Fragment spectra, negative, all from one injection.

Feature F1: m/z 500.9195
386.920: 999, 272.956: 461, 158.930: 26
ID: Reads as inorganic or metal-containing ion. This scan alone may not settle the call. It comes off at 585 s. CE 35.

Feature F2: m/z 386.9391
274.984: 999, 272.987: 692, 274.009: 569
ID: Reads as inorganic or metal-containing ion. It comes off at 585 s. CE 35.

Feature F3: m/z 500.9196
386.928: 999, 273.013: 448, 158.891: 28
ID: Reads as inorganic or metal-containing ion. This scan alone may not settle the call. It comes off at 607 s. CE 35.

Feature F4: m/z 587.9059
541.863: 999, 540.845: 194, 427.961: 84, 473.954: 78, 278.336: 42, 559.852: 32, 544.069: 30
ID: Reads as inorganic or metal-containing ion. It comes off at 567 s. CE 35.

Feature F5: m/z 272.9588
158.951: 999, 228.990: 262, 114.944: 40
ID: Reads as inorganic or metal-containing ion. It comes off at 577 s. CE 35.

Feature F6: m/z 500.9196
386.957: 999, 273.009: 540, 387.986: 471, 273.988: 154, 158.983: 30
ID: Reads as inorganic or metal-containing ion. It comes off at 608 s. CE 35.

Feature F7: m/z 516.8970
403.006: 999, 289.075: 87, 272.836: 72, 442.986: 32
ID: Reads as inorganic or metal-containing ion. This scan alone may not settle the call. It comes off at 598 s. CE 35.

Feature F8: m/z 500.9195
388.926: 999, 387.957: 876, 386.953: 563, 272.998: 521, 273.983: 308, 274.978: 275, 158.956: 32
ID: Reads as inorganic or metal-containing ion. This scan alone may not settle the call. It comes off at 584 s. CE 35.

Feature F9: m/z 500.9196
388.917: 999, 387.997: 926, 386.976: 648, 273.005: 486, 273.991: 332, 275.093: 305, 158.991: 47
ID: Reads as inorganic or metal-containing ion. This scan alone may not settle the call. It comes off at 608 s. CE 35.

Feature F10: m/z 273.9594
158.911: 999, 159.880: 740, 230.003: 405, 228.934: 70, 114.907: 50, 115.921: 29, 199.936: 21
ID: Reads as inorganic or metal-containing ion. It comes off at 590 s. CE 35.

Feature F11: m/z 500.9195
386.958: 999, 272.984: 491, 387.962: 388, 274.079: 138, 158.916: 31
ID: Reads as inorganic or metal-containing ion. It comes off at 610 s. CE 35.

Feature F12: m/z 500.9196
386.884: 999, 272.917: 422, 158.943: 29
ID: Reads as inorganic or metal-containing ion. This scan alone may not settle the call. It comes off at 609 s. CE 35.

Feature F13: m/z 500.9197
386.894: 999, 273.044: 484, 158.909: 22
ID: Reads as inorganic or metal-containing ion. This scan alone may not settle the call. It comes off at 606 s. CE 35.

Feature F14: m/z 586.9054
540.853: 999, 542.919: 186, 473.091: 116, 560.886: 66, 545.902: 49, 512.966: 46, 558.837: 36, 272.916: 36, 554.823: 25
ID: Reads as inorganic or metal-containing ion. It comes off at 590 s. CE 35.

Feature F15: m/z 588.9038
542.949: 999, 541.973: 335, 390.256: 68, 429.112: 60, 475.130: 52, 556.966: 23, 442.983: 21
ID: Reads as inorganic or metal-containing ion. It comes off at 592 s. CE 35.

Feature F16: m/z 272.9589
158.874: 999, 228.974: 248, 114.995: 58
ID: Reads as inorganic or metal-containing ion. It comes off at 604 s. CE 35.

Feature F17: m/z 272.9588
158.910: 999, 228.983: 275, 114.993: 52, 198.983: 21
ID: Reads as inorganic or metal-containing ion. This scan alone may not settle the call. It comes off at 580 s. CE 35.

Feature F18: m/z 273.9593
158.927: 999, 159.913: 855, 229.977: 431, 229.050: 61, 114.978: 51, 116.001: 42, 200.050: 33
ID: Reads as inorganic or metal-containing ion. It comes off at 588 s. CE 35.

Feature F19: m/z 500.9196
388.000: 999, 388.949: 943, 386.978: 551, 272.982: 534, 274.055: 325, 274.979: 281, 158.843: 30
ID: Reads as inorganic or metal-containing ion. It comes off at 609 s. CE 35.

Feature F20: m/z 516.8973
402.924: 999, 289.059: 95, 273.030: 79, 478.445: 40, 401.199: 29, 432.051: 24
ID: Reads as inorganic or metal-containing ion. This scan alone may not settle the call. It comes off at 605 s. CE 35.

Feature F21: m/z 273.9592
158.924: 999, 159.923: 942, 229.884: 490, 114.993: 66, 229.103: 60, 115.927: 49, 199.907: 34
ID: Reads as inorganic or metal-containing ion. It comes off at 563 s. CE 35.

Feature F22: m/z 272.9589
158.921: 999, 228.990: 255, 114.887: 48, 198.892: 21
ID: Reads as inorganic or metal-containing ion. It comes off at 605 s. CE 35.

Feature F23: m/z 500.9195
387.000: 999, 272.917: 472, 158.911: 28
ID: Reads as inorganic or metal-containing ion. This scan alone may not settle the call. It comes off at 582 s. CE 35.

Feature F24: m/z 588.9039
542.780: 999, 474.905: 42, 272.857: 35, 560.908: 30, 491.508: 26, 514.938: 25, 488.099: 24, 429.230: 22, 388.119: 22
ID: Reads as inorganic or metal-containing ion. It comes off at 590 s. CE 35.

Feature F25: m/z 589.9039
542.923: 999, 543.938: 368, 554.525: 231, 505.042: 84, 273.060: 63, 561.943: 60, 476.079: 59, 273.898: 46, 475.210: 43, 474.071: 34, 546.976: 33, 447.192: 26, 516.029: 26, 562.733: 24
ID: Reads as inorganic or metal-containing ion. It comes off at 577 s. CE 35.

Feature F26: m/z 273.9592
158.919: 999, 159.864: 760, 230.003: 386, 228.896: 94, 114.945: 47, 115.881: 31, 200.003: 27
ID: Reads as inorganic or metal-containing ion. It comes off at 564 s. CE 35.

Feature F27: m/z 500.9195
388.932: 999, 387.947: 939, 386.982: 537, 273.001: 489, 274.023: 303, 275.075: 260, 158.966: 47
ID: Reads as inorganic or metal-containing ion. It comes off at 585 s. CE 35.

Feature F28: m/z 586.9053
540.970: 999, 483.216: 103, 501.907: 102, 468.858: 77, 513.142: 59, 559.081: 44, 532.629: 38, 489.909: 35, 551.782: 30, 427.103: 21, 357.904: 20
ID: Reads as inorganic or metal-containing ion. It comes off at 593 s. CE 35.

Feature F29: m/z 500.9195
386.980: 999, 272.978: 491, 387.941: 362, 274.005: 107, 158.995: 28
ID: Reads as inorganic or metal-containing ion. It comes off at 585 s. CE 35.

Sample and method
Listed for the study as a whole: Petroselinum crispum, blank sample
Mass spectrometer: LTQ-FT (Thermo Fisher Scientific)
Sample: treatment: cultivation shelf grown, 34S labeled; organism: Petroselinum crispum; tissue: root; cultivar: Paramount
Title: LC-MS analysis of parsley
